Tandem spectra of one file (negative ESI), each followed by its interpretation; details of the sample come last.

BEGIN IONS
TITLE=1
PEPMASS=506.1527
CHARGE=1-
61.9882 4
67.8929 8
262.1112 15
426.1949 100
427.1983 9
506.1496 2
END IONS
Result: Candidate ion formulas, none certain: C21H32NO9S2-, score 0.17. Mass differences fit SO3 to 426.1949. RT = 8.2 min Collision energy 30.

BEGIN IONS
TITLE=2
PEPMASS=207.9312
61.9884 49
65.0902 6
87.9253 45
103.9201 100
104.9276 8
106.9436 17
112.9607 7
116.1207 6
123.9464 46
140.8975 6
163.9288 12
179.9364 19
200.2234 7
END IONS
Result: Reads as inorganic or metal-containing ion. RT = 8.7 min Collision energy 30.

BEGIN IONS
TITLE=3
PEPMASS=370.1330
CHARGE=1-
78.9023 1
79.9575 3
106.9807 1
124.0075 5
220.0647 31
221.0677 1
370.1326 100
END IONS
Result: Candidate ion formulas, none certain: C17H24NO6S-, score 0.79. Top candidate: [M-H]- of C17H25NO6S. Assuming C17H24NO6S-: peaks explained: 220.0647 C8H14NO4S-, 124.0075 C2H6NO3S-. RT = 7.9 min Collision energy 30.

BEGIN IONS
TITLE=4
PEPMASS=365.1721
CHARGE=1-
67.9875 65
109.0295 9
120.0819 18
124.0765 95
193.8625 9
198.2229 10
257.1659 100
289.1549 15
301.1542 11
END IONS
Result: Tentative composition C18H25N2O6-. RT = 8.8 min Collision energy 30.
Peak formulas, by exact mass: 109.0295 = C6H5O2-; 120.0819 = C8H10N-; 124.0765 = C7H10NO-; 257.1659 = C16H21N2O-; 289.1549 = C16H21N2O3- (loss of C2H4O3)

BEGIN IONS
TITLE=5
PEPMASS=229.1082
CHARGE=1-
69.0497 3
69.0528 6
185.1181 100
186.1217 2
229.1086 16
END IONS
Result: Likely formula C11H18O5 ([M-H]-, ion C11H17O5-). RT = 9.0 min Collision energy 30.
Peak formulas, by exact mass: 185.1181 = C10H17O3- (loss of CO2); 229.1086 = C11H17O5- (precursor)
Ranked candidates for C11H18O5 [M-H]-: 9-hydroxyhexylitaconic acid, C=C(C(=O)O)C(CCCCC(C)O)C(=O)O: 12%; 2-(6-hydroxyhexyl)-3-methylidenebutanedioic acid, C=C(C(=O)O)C(CCCCCCO)C(=O)O: 6%; something else: 82%

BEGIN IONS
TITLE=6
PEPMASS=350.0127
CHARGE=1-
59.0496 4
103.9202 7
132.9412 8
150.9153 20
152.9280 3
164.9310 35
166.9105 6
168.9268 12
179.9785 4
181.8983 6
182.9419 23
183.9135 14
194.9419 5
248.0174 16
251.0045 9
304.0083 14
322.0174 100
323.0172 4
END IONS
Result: Reads as inorganic or metal-containing ion. RT = 9.2 min Collision energy 30.

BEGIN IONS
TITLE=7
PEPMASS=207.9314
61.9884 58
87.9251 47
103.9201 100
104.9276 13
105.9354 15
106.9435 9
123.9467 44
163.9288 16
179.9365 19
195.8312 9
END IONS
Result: Reads as inorganic or metal-containing ion. RT = 9.3 min Collision energy 30.

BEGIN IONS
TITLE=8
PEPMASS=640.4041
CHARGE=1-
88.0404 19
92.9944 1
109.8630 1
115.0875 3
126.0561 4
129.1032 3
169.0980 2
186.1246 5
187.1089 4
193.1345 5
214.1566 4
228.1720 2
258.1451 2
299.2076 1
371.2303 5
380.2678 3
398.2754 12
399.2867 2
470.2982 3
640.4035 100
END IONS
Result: No annotation. RT = 8.7 min Collision energy 30.

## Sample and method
MS platform: Thermo Scientific Q Exactive Plus
Repository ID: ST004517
